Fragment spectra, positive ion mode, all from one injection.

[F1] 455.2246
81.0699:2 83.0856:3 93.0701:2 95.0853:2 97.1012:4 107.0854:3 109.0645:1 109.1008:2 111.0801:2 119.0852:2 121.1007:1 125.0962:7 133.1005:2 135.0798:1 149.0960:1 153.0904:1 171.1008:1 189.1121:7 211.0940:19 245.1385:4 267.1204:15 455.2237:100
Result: Ion formula probably C21H36NaO9+. Retention 258 s.
Peaks:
- 455.2237 C21H36NaO9+ (precursor)
- 267.1204 C12H20NaO5+
- 245.1385 C12H21O5+
- 211.0940 C9H16NaO4+
- 189.1121 C9H17O4+
- 171.1008 C9H15O3+
- 153.0904 C9H13O2+
- 149.0960 C10H13O+
- 135.0798 C9H11O+
- 133.1005 C10H13+
- 125.0962 C8H13O+
- 121.1007 C9H13+
- 119.0852 C9H11+
- 111.0801 C7H11O+
- 109.1008 C8H13+
- 109.0645 C7H9O+
- 107.0854 C8H11+
- 97.1012 C7H13+
- 95.0853 C7H11+
- 93.0701 C7H9+
- 83.0856 C6H11+
- 81.0699 C6H9+

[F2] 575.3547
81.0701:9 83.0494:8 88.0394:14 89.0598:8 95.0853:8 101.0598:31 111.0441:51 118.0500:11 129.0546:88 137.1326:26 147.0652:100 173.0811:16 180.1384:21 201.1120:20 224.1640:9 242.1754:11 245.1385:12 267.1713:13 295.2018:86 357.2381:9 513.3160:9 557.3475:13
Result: Ion formula probably C28H51N2O10+. Estimated probability 0.59. Retention 276 s.
Peaks:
- 513.3160 C26H45N2O8+ loss of C2H6O2
- 357.2381 C18H33N2O5+
- 295.2018 C16H27N2O3+
- 245.1385 C12H21O5+
- 242.1754 C13H24NO3+
- 224.1640 C13H22NO2+
- 201.1120 C10H17O4+
- 180.1384 C11H18NO+
- 173.0811 C8H13O4+
- 147.0652 C6H11O4+
- 137.1326 C10H17+
- 129.0546 C6H9O3+
- 118.0500 C4H8NO3+
- 111.0441 C6H7O2+
- 101.0598 C5H9O2+
- 95.0853 C7H11+
- 89.0598 C4H9O2+
- 88.0394 C3H6NO2+
- 83.0494 C5H7O+
- 81.0701 C6H9+

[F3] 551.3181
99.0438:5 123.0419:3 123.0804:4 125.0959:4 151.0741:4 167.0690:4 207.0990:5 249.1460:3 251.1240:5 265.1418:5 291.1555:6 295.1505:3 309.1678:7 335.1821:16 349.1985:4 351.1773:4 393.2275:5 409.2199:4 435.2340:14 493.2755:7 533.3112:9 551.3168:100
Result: Ion formula probably C28H48NaO9+. Estimated probability 0.57. Retention 254 s.
Peaks:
- 551.3168 C28H48NaO9+ (precursor)
- 493.2755 C25H42NaO8+ loss of C3H6O
- 435.2340 C22H36NaO7+
- 409.2199 C20H34NaO7+
- 393.2275 C22H33O6+
- 351.1773 C17H28NaO6+
- 349.1985 C18H30NaO5+
- 335.1821 C17H28NaO5+
- 309.1678 C15H26NaO5+
- 295.1505 C14H24NaO5+
- 265.1418 C13H22NaO4+
- 249.1460 C13H22NaO3+
- 207.0990 C10H16NaO3+
- 125.0959 C8H13O+
- 123.0804 C8H11O+
- 123.0419 C5H8NaO2+
- 99.0438 C5H7O2+

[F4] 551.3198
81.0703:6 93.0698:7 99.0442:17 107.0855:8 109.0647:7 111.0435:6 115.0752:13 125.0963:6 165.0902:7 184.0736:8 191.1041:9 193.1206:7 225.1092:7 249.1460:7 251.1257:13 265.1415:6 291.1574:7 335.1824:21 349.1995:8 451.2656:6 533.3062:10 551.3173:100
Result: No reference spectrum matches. Formula: undetermined. Low-mass fragments fit 125.0963 C8H13O+, 115.0752 C6H11O2+, 109.0647 C7H9O+, 107.0855 C8H11+, 99.0442 C5H7O2+, 93.0698 C7H9+, 81.0703 C6H9+. Retention 268 s.

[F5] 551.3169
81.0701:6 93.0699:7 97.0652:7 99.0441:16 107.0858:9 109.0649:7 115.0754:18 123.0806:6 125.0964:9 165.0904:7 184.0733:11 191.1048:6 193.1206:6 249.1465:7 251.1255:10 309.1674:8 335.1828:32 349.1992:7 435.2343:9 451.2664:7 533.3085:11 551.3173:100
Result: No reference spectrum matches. Formula: undetermined. Low-mass fragments fit 125.0964 C8H13O+, 123.0806 C8H11O+, 115.0754 C6H11O2+, 109.0649 C7H9O+, 107.0858 C8H11+, 99.0441 C5H7O2+, 97.0652 C6H9O+, 93.0699 C7H9+, 81.0701 C6H9+. Retention 268 s.

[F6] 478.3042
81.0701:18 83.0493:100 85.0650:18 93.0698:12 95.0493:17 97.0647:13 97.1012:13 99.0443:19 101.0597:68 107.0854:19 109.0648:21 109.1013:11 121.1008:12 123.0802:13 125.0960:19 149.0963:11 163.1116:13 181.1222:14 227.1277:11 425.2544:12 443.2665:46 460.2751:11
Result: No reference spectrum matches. Candidate ion formulas, none certain: C27H41N3NaO3+ (96% of fragment height). Losses from the precursor: H2O + NH3 to 443.2665. Low-mass fragments fit 163.1116 C11H15O+, 149.0963 C10H13O+, 125.0960 C8H13O+, 123.0802 C8H11O+, 121.1008 C9H13+, 109.1013 C8H13+, 109.0648 C7H9O+, 107.0854 C8H11+, 101.0597 C5H9O2+, 99.0443 C5H7O2+, 97.1012 C7H13+, 97.0647 C6H9O+, 95.0493 C6H7O+, 93.0698 C7H9+, 85.0650 C5H9O+, 83.0493 C5H7O+, 81.0701 C6H9+. Retention 255 s.

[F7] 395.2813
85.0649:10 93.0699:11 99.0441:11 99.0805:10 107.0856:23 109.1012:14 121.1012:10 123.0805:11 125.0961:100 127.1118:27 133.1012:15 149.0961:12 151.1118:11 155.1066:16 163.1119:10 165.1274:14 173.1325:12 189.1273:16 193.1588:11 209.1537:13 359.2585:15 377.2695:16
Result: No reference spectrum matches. Formula: undetermined. Losses from the precursor: H2O to 377.2695. Low-mass fragments fit 173.1325 C13H17+, 165.1274 C11H17O+, 163.1119 C11H15O+, 155.1066 C9H15O2+, 151.1118 C10H15O+, 149.0961 C10H13O+, 133.1012 C10H13+, 127.1118 C8H15O+, 125.0961 C8H13O+, 123.0805 C8H11O+, 121.1012 C9H13+, 109.1012 C8H13+, 107.0856 C8H11+, 99.0805 C6H11O+, 99.0441 C5H7O2+, 93.0699 C7H9+, 85.0649 C5H9O+. Retention 276 s.

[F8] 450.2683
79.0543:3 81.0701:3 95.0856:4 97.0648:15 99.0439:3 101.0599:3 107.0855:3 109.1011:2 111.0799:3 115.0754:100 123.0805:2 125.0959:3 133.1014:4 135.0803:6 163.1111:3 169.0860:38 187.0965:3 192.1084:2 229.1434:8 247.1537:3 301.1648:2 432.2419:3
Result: Ion formula probably C21H40NO9+. Estimated probability 0.57. Retention 271 s.
Peaks:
- 229.1434 C12H21O4+
- 169.0860 C9H13O3+
- 135.0803 C9H11O+
- 115.0754 C6H11O2+
- 97.0648 C6H9O+

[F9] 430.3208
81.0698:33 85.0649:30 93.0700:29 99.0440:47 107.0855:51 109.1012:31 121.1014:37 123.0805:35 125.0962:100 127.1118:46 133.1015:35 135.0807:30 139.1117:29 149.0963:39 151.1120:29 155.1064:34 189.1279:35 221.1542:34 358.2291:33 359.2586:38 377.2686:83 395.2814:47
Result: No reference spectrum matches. Formula: undetermined. Low-mass fragments fit 155.1064 C9H15O2+, 151.1120 C10H15O+, 149.0963 C10H13O+, 139.1117 C9H15O+, 135.0807 C9H11O+, 133.1015 C10H13+, 127.1118 C8H15O+, 125.0962 C8H13O+, 123.0805 C8H11O+, 121.1014 C9H13+, 109.1012 C8H13+, 107.0855 C8H11+, 99.0440 C5H7O2+, 93.0700 C7H9+, 85.0649 C5H9O+, 81.0698 C6H9+. Retention 271 s.

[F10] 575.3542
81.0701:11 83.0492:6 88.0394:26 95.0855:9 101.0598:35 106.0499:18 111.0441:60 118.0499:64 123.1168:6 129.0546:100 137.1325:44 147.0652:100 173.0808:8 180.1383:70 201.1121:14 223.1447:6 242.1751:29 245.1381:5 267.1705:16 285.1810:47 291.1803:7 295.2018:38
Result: Likely formula C28H50N2O10 ([M+H]+, ion C28H51N2O10+). Estimated probability 0.81. Retention 270 s.
Peaks:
- 295.2018 C16H27N2O3+
- 291.1803 C14H27O6+
- 285.1810 C14H25N2O4+
- 267.1705 C14H23N2O3+
- 245.1381 C12H21O5+
- 242.1751 C13H24NO3+
- 223.1447 C12H19N2O2+
- 201.1121 C10H17O4+
- 180.1383 C11H18NO+
- 173.0808 C8H13O4+
- 147.0652 C6H11O4+
- 137.1325 C10H17+
- 129.0546 C6H9O3+
- 123.1168 C9H15+
- 118.0499 C4H8NO3+
- 111.0441 C6H7O2+
- 106.0499 C3H8NO3+
- 101.0598 C5H9O2+
- 95.0855 C7H11+
- 88.0394 C3H6NO2+
- 83.0492 C5H7O+
- 81.0701 C6H9+

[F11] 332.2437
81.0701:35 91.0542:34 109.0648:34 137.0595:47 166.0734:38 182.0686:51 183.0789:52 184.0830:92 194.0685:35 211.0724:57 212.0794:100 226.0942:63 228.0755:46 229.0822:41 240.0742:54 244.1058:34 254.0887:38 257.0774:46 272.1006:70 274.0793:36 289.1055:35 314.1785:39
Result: Ion formula probably C17H34NO5+. This scan alone may not settle the call. Retention 254 s.

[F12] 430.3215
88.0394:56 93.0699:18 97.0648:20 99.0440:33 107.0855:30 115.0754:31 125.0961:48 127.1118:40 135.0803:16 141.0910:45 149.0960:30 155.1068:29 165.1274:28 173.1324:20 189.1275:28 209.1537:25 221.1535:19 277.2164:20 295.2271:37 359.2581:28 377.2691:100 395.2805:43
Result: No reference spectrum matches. Formula: undetermined. Low-mass fragments fit 173.1324 C13H17+, 165.1274 C11H17O+, 155.1068 C9H15O2+, 149.0960 C10H13O+, 141.0910 C8H13O2+, 135.0803 C9H11O+, 127.1118 C8H15O+, 125.0961 C8H13O+, 115.0754 C6H11O2+, 107.0855 C8H11+, 99.0440 C5H7O2+, 97.0648 C6H9O+, 93.0699 C7H9+, 88.0394 C3H6NO2+. Retention 265 s.

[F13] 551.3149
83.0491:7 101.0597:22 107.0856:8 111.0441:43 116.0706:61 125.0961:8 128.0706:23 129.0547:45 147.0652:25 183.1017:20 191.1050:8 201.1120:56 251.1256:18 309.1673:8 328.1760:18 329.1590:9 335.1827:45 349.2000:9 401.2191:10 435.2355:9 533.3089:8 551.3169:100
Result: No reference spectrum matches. Formula: undetermined. Low-mass fragments fit 147.0652 C6H11O4+, 129.0547 C6H9O3+, 128.0706 C6H10NO2+, 125.0961 C8H13O+, 116.0706 C5H10NO2+, 111.0441 C6H7O2+, 107.0856 C8H11+, 101.0597 C5H9O2+, 83.0491 C5H7O+. Retention 269 s.

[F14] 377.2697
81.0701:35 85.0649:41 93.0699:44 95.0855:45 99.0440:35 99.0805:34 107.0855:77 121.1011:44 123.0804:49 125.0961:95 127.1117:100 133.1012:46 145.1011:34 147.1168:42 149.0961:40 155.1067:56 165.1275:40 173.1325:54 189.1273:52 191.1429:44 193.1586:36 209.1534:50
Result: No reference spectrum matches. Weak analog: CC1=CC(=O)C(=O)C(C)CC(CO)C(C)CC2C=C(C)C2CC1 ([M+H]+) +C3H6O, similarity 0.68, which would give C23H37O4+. Candidate ion formulas, none certain: C23H37O4+ (100% of fragment height). Assuming C23H37O4+: peaks explained: 209.1534 C13H21O2+, 193.1586 C13H21O+, 191.1429 C13H19O+, 189.1273 C13H17O+, 173.1325 C13H17+, 165.1275 C11H17O+, 155.1067 C9H15O2+, 149.0961 C10H13O+, 147.1168 C11H15+, 145.1011 C11H13+, 133.1012 C10H13+, 127.1117 C8H15O+, 125.0961 C8H13O+, 123.0804 C8H11O+, 121.1011 C9H13+, 107.0855 C8H11+, 99.0805 C6H11O+, 99.0440 C5H7O2+, 95.0855 C7H11+, 93.0699 C7H9+, 85.0649 C5H9O+, 81.0701 C6H9+. Retention 274 s.

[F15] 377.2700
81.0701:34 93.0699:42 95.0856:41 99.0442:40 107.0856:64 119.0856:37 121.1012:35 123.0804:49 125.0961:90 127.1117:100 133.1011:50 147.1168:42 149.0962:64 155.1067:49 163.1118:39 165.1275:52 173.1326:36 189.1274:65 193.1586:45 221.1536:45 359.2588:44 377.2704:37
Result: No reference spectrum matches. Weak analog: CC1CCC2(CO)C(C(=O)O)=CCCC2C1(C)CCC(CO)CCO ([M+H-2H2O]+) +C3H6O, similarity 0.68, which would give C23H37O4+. Candidate ion formulas, none certain: C23H37O4+ (100% of fragment height). Assuming C23H37O4+: peaks explained: 359.2588 C23H35O3+, 221.1536 C14H21O2+, 193.1586 C13H21O+, 189.1274 C13H17O+, 173.1326 C13H17+, 165.1275 C11H17O+, 163.1118 C11H15O+, 155.1067 C9H15O2+, 149.0962 C10H13O+, 147.1168 C11H15+, 133.1011 C10H13+, 127.1117 C8H15O+, 125.0961 C8H13O+, 123.0804 C8H11O+, 121.1012 C9H13+, 119.0856 C9H11+, 107.0856 C8H11+, 99.0442 C5H7O2+, 95.0856 C7H11+, 93.0699 C7H9+, 81.0701 C6H9+. Losses from the precursor: H2O to 359.2588. Retention 268 s.

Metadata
Source given for the study: Homo sapiens
Acquired on: Q Exactive
Material: surface swab
Extract: ethanol
Setting: house
Data set: Homechem LCMS data
